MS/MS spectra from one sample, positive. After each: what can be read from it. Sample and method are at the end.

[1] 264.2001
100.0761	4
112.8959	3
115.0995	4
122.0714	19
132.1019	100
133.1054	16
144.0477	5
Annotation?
Formula candidates: C13H30NO2S+ (68% of fragment height). RT 0.4 min.

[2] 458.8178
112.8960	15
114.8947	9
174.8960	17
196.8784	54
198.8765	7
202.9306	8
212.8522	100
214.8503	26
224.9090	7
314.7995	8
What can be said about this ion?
Reads as inorganic or metal-containing ion. (p = 0.65). RT 0.4 min.

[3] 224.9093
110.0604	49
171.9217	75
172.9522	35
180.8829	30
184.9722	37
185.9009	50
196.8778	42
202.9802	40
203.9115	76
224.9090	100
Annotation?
Reads as inorganic or metal-containing ion. (p = 0.65). RT 0.4 min.

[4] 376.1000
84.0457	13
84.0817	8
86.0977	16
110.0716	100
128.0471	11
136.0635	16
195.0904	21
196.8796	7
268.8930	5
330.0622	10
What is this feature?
By mass alone: 110.0716 C5H8N3+, 84.0817 C5H10N+. Possible markers: 110.0716 (histidine immonium). RT 0.4 min.

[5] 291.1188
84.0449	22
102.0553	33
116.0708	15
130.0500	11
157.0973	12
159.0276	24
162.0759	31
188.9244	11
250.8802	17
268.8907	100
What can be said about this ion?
C11H19N2O7+; most likely C11H18N2O7 as [M+H]+. No structure assigned. RT 0.5 min.

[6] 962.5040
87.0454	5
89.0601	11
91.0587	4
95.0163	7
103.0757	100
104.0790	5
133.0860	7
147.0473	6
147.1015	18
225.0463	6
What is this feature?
By mass alone: 103.0757 C5H11O2+, 89.0601 C4H9O2+. RT 10.7 min.

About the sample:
Source: Homo sapiens
MS platform: Q Exactive
Study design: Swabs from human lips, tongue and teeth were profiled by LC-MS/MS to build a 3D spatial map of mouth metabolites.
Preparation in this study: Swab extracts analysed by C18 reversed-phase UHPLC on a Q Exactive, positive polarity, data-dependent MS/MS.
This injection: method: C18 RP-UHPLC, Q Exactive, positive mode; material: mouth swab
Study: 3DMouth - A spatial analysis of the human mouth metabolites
